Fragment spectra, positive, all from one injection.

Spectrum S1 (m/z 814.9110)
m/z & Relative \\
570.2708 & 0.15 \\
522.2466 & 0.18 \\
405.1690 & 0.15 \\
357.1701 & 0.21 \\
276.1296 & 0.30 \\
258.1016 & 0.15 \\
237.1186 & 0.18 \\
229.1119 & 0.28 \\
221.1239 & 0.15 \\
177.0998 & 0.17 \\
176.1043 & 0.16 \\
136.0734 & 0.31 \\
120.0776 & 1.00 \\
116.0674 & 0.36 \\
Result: No confident formula. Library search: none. Elutes at 4.8 min.

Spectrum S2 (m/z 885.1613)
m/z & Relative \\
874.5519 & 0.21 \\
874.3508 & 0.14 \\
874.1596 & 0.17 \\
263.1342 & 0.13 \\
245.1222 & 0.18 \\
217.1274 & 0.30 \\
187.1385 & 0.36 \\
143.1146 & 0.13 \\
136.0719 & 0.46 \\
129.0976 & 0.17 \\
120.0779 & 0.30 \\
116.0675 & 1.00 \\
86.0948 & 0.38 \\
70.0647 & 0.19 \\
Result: Small ions: 86.0948 C5H12N+, 70.0647 C4H8N+. Commonly read as 86.0948 (leucine or isoleucine immonium), 70.0647 (proline immonium), though other structures fit. No confident formula. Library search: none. Elutes at 4.5 min.

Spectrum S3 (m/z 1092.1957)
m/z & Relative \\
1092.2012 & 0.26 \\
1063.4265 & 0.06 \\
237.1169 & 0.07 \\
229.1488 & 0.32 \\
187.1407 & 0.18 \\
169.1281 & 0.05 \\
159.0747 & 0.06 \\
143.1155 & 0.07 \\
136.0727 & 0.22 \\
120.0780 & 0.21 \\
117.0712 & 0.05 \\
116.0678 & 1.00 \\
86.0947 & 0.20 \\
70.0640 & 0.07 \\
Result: Small ions: 86.0947 C5H12N+, 70.0640 C4H8N+. Commonly read as 86.0947 (leucine or isoleucine immonium), though other structures fit. No confident formula. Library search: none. Elutes at 4.8 min.

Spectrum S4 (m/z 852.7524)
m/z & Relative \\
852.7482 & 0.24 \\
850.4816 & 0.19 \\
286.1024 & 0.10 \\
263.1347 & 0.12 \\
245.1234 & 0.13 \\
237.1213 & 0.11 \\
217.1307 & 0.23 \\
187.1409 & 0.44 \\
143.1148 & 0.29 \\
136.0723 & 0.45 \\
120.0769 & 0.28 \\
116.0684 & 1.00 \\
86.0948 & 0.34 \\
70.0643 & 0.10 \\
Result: Small ions: 116.0684 C5H10NO2+, 86.0948 C5H12N+, 70.0643 C4H8N+. Commonly read as 86.0948 (leucine or isoleucine immonium), though other structures fit. No confident formula. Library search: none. Elutes at 4.6 min.

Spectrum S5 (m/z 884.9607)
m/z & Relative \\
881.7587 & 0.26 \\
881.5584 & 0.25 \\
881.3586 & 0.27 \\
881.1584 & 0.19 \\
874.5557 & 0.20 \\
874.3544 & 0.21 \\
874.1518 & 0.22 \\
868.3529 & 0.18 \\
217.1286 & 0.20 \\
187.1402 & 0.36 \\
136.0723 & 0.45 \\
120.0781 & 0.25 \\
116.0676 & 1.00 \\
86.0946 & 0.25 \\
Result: Small ions: 86.0946 C5H12N+. Commonly read as 86.0946 (leucine or isoleucine immonium), though other structures fit. No confident formula. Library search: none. Elutes at 4.4 min.

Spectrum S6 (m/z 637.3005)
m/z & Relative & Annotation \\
637.3011 & 0.34 & C33H51O8P2+ precursor \\
583.2440 & 0.06 &  \\
582.2415 & 0.34 &  \\
581.2382 & 1.00 & C29H43O8P2+ \\
526.1787 & 0.10 &  \\
525.1754 & 0.37 & C25H35O8P2+ \\
469.1146 & 0.07 & C21H27O8P2+ \\
394.0877 & 0.08 &  \\
393.0830 & 0.42 & C15H23O8P2+ \\
338.0240 & 0.04 &  \\
337.0211 & 0.34 &  \\
295.1064 & 0.03 &  \\
239.0449 & 0.04 &  \\
147.1149 & 0.09 & C11H15+ \\
Result: Tentative composition C33H51O8P2+. Elutes at 8.3 min.

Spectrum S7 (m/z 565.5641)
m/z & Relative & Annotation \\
565.5630 & 0.07 & C36H73N2O2+ precursor \\
328.3382 & 0.05 &  \\
327.3357 & 0.19 & C20H43N2O+ \\
311.3127 & 0.22 &  \\
310.3091 & 1.00 & C20H40NO+ \\
309.3253 & 0.13 & C20H41N2+ \\
300.3089 & 0.05 &  \\
299.3044 & 0.21 & C18H39N2O+ \\
283.2813 & 0.19 &  \\
282.2778 & 0.94 & C18H36NO+ \\
281.2928 & 0.12 & C18H37N2+ \\
Result: [M+H]+ of C36H72N2O2; probably N-[2-(hexadecanoylamino)ethyl]octadecanamide, CCCCCCCCCCCCCCCCCC(=O)NCCNC(=O)CCCCCCCCCCCCCCC or a near isomer. Elutes at 9.9 min.
Ranked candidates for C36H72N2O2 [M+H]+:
- 73% N-[2-(hexadecanoylamino)ethyl]octadecanamide, CCCCCCCCCCCCCCCCCC(=O)NCCNC(=O)CCCCCCCCCCCCCCC
- 27% something else

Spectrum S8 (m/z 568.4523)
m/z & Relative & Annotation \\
568.4516 & 0.28 & C33H62NO6+ precursor \\
394.3640 & 0.06 & C25H48NO2+ \\
370.3540 & 0.03 &  \\
369.3523 & 0.29 &  \\
368.3495 & 1.00 & C23H46NO2+ \\
312.2947 & 0.06 &  \\
311.2917 & 0.31 & C20H39O2+ \\
123.1151 & 0.16 & C9H15+ \\
102.0900 & 0.08 & C5H12NO+ \\
Result: C33H62NO6+; most likely C33H61NO6 as [M+H]+. No structure assigned. Elutes at 8.0 min.
Ranked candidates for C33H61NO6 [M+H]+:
- 21% CCCCCCCCCCCCCCCCCC(=O)OCCN1C(C)(C)CC(OC(=O)CCC(=O)O)CC1(C)C (in silico)
- 79% something else

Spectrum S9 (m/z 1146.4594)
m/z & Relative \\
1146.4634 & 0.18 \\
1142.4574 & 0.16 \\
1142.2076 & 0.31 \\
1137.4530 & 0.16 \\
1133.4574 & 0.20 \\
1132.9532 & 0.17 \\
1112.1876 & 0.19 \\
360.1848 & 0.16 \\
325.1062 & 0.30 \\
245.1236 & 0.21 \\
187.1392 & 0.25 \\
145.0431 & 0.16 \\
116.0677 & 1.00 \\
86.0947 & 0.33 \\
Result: Small ions: 86.0947 C5H12N+. Commonly read as 86.0947 (leucine or isoleucine immonium), though other structures fit. No confident formula. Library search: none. Elutes at 4.4 min.

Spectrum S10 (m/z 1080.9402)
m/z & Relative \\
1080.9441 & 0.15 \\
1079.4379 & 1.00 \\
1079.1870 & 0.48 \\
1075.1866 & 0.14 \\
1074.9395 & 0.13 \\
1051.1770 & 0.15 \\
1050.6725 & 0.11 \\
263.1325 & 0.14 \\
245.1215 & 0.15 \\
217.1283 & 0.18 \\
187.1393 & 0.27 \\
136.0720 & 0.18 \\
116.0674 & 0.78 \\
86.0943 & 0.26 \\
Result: Small ions: 86.0943 C5H12N+. Commonly read as 86.0943 (leucine or isoleucine immonium), though other structures fit. No confident formula. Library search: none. Elutes at 4.4 min.

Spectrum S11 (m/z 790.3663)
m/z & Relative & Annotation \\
410.1584 & 0.12 &  \\
409.1550 & 1.00 & C31H21O+ \\
388.1778 & 0.03 &  \\
387.1754 & 0.11 &  \\
121.0649 & 0.03 &  \\
105.0688 & 0.06 & C8H9+ \\
Result: Tentative composition C44H56NO12+. This ion alone may not settle the call. Elutes at 5.3 min.

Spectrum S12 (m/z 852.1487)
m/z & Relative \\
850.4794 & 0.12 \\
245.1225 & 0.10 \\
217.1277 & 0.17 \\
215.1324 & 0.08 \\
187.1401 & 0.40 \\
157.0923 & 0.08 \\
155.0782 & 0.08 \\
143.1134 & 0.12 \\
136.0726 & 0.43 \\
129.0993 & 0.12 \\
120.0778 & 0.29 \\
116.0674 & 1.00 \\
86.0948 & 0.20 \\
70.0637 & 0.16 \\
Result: Small ions: 86.0948 C5H12N+, 70.0637 C4H8N+. Commonly read as 86.0948 (leucine or isoleucine immonium), 70.0637 (proline immonium), though other structures fit. No confident formula. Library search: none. Elutes at 4.6 min.

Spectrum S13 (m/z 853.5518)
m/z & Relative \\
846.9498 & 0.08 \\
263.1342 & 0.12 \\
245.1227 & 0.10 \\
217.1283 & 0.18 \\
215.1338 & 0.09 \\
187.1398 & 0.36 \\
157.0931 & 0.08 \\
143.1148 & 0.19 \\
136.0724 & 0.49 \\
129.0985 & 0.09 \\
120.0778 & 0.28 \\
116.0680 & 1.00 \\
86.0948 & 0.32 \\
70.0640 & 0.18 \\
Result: Small ions: 86.0948 C5H12N+, 70.0640 C4H8N+. Commonly read as 86.0948 (leucine or isoleucine immonium), 70.0640 (proline immonium), though other structures fit. No confident formula. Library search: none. Elutes at 4.5 min.

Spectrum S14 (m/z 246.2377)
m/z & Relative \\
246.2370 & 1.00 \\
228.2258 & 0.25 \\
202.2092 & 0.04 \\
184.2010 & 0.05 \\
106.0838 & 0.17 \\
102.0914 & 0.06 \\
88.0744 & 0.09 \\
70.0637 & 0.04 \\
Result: Neutral losses: H2O to 228.2258. No confident formula. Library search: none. Elutes at 4.5 min.

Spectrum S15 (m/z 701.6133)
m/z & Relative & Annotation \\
667.6023 & 0.04 &  \\
666.5974 & 0.19 &  \\
665.5954 & 0.24 & C44H77N2O2+ \\
402.3529 & 0.16 &  \\
401.3514 & 0.39 & C26H45N2O+ \\
386.3326 & 0.04 &  \\
385.3267 & 0.29 &  \\
384.3242 & 1.00 & C26H42NO+ \\
367.2943 & 0.04 &  \\
356.3007 & 0.03 &  \\
355.2972 & 0.11 & C25H39O+ \\
131.0826 & 0.04 &  \\
117.0690 & 0.03 &  \\
Result: Tentative composition C44H81N2O4+. Elutes at 9.1 min.
Ranked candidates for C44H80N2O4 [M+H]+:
- 28% CCCCCCC(O)CCCCCCCCCCC(=O)NCc1cccc(CNC(=O)CCCCCCCCCCC(O)CCCCCC)c1
- 17% CCCCCCC(O)CCCCCCCCCCC(=O)NCc1ccc(CNC(=O)CCCCCCCCCCC(O)CCCCCC)cc1
- 3% CCCCCCCC(O)CCCCCCCCCC(=O)NCc1cccc(CNC(=O)CCCCCCCCCC(O)CCCCCCC)c1
- 52% something else

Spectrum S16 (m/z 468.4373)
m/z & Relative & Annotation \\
468.4380 & 0.52 & C29H58NO3+ precursor \\
369.3516 & 0.26 &  \\
368.3485 & 1.00 & C23H46NO2+ \\
328.3205 & 0.13 & C20H42NO2+ \\
312.2934 & 0.12 &  \\
311.2903 & 0.62 & C20H39O2+ \\
123.1153 & 0.05 & C9H15+ \\
102.0907 & 0.09 & C5H12NO+ \\
85.0643 & 0.04 & C5H9O+ \\
Result: Tentatively CCCCCCCCCCCCCCCCCC(=O)OCCN1C(C)(C)CC(O)CC1(C)C or a related isomer (C29H57NO3, [M+H]+). Elutes at 8.0 min.
Ranked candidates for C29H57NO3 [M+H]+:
- 63% CCCCCCCCCCCCCCCCCC(=O)OCCN1C(C)(C)CC(O)CC1(C)C
- 37% something else

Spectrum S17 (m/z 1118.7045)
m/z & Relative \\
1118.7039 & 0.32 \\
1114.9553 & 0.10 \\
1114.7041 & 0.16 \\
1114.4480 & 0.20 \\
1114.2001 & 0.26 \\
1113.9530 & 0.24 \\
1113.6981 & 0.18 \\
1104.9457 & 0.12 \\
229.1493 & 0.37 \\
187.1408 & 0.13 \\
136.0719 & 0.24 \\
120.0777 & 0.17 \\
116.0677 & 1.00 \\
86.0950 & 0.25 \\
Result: Small ions: 86.0950 C5H12N+. Commonly read as 86.0950 (leucine or isoleucine immonium), though other structures fit. No confident formula. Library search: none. Elutes at 4.7 min.

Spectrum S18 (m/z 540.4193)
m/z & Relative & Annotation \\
540.4202 & 0.23 & C31H58NO6+ precursor \\
366.3331 & 0.06 & C23H44NO2+ \\
341.3197 & 0.25 &  \\
340.3172 & 1.00 & C21H42NO2+ \\
284.2633 & 0.06 &  \\
283.2593 & 0.33 & C18H35O2+ \\
123.1143 & 0.16 & C9H15+ \\
102.0892 & 0.09 & C5H12NO+ \\
Result: C31H58NO6+; most likely C31H57NO6 as [M+H]+. No structure assigned. Elutes at 7.4 min.
Ranked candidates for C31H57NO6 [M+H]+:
- 23% CCCCCCCCCCCCCCCC(=O)OCCN1C(C)(C)CC(OC(=O)CCC(=O)O)CC1(C)C (in silico)
- 77% something else

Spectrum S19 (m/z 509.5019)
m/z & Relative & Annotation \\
311.3145 & 0.07 &  \\
310.3103 & 0.17 & C20H40NO+ \\
299.3056 & 0.15 & C18H39N2O+ \\
283.2820 & 0.24 &  \\
282.2772 & 1.00 & C18H36NO+ \\
281.2962 & 0.09 &  \\
272.2754 & 0.05 &  \\
271.2739 & 0.10 & C16H35N2O+ \\
255.2467 & 0.20 &  \\
254.2464 & 0.94 & C16H32NO+ \\
254.2122 & 0.06 & C15H28NO2+ \\
253.2645 & 0.13 & C16H33N2+ \\
226.2149 & 0.17 & C14H28NO+ \\
Result: Tentatively N-[2-(tetradecanoylamino)ethyl]hexadecanamide, CCCCCCCCCCCCCCCC(=O)NCCNC(=O)CCCCCCCCCCCCC or a related isomer (C32H64N2O2, [M+H]+). Elutes at 10.7 min.
Ranked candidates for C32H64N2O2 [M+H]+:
- 50% N-[2-(tetradecanoylamino)ethyl]hexadecanamide, CCCCCCCCCCCCCCCC(=O)NCCNC(=O)CCCCCCCCCCCCC
- 50% something else

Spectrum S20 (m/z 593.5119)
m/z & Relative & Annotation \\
576.5078 & 0.12 &  \\
575.5007 & 0.29 & C37H67O4+ \\
338.2750 & 0.21 &  \\
337.2726 & 0.78 & C21H37O3+ \\
314.2745 & 0.26 &  \\
313.2725 & 1.00 & C19H37O3+ \\
263.2359 & 0.20 & C18H31O+ \\
257.2465 & 0.08 & C16H33O2+ \\
245.2240 & 0.08 & C18H29+ \\
239.2379 & 0.05 &  \\
147.1152 & 0.06 & C11H15+ \\
137.1307 & 0.05 & C10H17+ \\
109.1002 & 0.09 & C8H13+ \\
95.0848 & 0.06 & C7H11+ \\
Result: Tentative composition C37H69O5+. Elutes at 10.1 min.

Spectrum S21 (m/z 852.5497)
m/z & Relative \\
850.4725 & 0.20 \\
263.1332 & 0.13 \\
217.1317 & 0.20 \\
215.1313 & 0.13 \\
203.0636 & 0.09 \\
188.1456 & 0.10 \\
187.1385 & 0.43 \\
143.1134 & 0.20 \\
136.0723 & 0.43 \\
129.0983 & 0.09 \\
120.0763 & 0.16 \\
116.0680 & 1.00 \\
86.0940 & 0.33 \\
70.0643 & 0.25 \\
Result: Small ions: 70.0643 C4H8N+. Commonly read as 70.0643 (proline immonium), though other structures fit. No confident formula. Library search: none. Elutes at 4.6 min.

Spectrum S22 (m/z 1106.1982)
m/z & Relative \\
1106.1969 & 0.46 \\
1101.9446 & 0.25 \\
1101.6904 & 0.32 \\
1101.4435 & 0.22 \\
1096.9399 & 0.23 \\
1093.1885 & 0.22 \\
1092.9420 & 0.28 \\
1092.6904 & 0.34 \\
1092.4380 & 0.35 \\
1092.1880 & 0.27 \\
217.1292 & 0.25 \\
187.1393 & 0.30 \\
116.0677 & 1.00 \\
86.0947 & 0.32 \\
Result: Small ions: 86.0947 C5H12N+. Commonly read as 86.0947 (leucine or isoleucine immonium), though other structures fit. No confident formula. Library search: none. Elutes at 4.4 min.

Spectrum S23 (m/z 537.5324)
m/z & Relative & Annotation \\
537.5324 & 0.03 & C34H69N2O2+ precursor \\
300.3065 & 0.04 &  \\
299.3044 & 0.20 & C18H39N2O+ \\
283.2811 & 0.17 &  \\
282.2777 & 1.00 & C18H36NO+ \\
281.2947 & 0.13 & C18H37N2+ \\
Result: Tentatively N-[2-(hexadecanoylamino)ethyl]hexadecanamide, CCCCCCCCCCCCCCCC(=O)NCCNC(=O)CCCCCCCCCCCCCCC or a related isomer (C34H68N2O2, [M+H]+). Elutes at 11.5 min.
Ranked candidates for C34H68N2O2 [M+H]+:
- 68% N-[2-(hexadecanoylamino)ethyl]hexadecanamide, CCCCCCCCCCCCCCCC(=O)NCCNC(=O)CCCCCCCCCCCCCCC
- 32% something else

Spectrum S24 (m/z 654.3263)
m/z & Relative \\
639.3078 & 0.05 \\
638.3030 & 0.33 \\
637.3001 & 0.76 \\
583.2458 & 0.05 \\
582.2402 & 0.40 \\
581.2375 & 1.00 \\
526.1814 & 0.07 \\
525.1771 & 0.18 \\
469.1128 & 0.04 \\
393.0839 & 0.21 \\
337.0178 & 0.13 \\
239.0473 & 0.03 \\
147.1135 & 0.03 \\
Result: Neutral losses: NH3 to 637.3001. Candidate ion formulas, none certain: C36H48NO10+, score 0.22. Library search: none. Elutes at 8.3 min.

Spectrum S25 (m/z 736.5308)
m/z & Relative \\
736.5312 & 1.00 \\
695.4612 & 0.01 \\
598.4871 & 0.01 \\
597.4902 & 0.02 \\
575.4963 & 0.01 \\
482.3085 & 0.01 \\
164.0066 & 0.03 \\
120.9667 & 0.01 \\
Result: Tentatively the lipid HexCer 34:2;O3 (C40H75NO9, [M+Na]+). This ion alone may not settle the call. Elutes at 9.4 min.

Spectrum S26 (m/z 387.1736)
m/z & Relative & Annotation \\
129.0540 & 0.04 &  \\
121.0625 & 0.14 & C8H9O+ \\
119.0482 & 0.07 & C8H7O+ \\
106.0704 & 0.10 &  \\
105.0678 & 1.00 & C8H9+ \\
103.0530 & 0.05 & C8H7+ \\
93.0678 & 0.09 & C7H9+ \\
Result: [M+H]+ of C22H26O6; best candidate, uncertain: Cc1ccc(C2OC3COC(c4ccc(C)cc4)OC3C(C(O)CO)O2)cc1. Elutes at 5.3 min.
Ranked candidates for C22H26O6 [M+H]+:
- 65% Cc1ccc(C2OC3COC(c4ccc(C)cc4)OC3C(C(O)CO)O2)cc1
- 3% Cc1ccccc1C1OC2COC(c3ccccc3C)OC2C(C(O)CO)O1
- 32% something else

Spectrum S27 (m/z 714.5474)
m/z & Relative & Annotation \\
696.5371 & 0.07 & C40H74NO8+ \\
576.5011 & 0.07 &  \\
575.5004 & 0.20 & C37H67O4+ \\
535.4901 & 0.07 &  \\
534.4860 & 0.19 & C34H64NO3+ \\
518.4886 & 0.06 & C34H64NO2+ \\
517.4788 & 0.10 &  \\
516.4746 & 0.22 & C34H62NO2+ \\
504.4768 & 0.06 & C33H62NO2+ \\
280.2622 & 0.13 & C18H34NO+ \\
272.2568 & 0.06 & C16H34NO2+ \\
263.2544 & 0.20 &  \\
262.2515 & 1.00 & C18H32N+ \\
250.2513 & 0.11 & C17H32N+ \\
Result: Tentatively the lipid HexCer 34:2;O3 (C40H75NO9, [M+H]+). Elutes at 9.4 min.

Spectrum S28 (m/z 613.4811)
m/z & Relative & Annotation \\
613.4798 & 1.00 & C39H65O5+ precursor \\
596.4750 & 0.15 &  \\
595.4650 & 0.18 & C39H63O4+ \\
337.2701 & 0.13 & C21H37O3+ \\
336.2612 & 0.12 &  \\
335.2569 & 0.31 & C21H35O3+ \\
261.2203 & 0.14 & C18H29O+ \\
259.2059 & 0.09 & C18H27O+ \\
161.1305 & 0.09 & C12H17+ \\
149.1297 & 0.14 & C11H17+ \\
145.0985 & 0.09 & C11H13+ \\
123.1139 & 0.10 &  \\
109.1000 & 0.12 & C8H13+ \\
107.0852 & 0.10 & C8H11+ \\
Result: C39H65O5+; most likely C39H64O5 as [M+H]+. No structure assigned. Elutes at 9.6 min.

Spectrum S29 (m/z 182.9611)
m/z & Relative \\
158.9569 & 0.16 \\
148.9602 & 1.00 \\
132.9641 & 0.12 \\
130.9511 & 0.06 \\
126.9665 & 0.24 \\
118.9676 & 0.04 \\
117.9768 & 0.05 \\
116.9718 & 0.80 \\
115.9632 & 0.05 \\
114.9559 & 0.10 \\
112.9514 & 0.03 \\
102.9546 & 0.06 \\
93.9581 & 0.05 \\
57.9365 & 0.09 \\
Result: Reads as inorganic or metal-containing ion. Elutes at 12.2 min.

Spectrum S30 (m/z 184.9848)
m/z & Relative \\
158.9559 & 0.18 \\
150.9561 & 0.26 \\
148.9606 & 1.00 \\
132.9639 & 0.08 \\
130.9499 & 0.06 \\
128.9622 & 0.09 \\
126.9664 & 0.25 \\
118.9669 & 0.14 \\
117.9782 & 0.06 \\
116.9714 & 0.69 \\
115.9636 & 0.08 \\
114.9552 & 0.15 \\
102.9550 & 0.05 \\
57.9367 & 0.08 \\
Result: Reads as inorganic or metal-containing ion. Elutes at 12.2 min.

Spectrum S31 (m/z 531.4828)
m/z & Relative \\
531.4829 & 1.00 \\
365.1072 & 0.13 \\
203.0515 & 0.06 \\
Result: Composition C32H64N2NaO2+; not identified further. This ion alone may not settle the call. Elutes at 10.7 min.

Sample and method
Source: Solanum tuberosum
MS platform: maXis
Preparation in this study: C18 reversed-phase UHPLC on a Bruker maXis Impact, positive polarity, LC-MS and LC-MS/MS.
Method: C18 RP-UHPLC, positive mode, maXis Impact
Dataset: Food potato 2018
Repository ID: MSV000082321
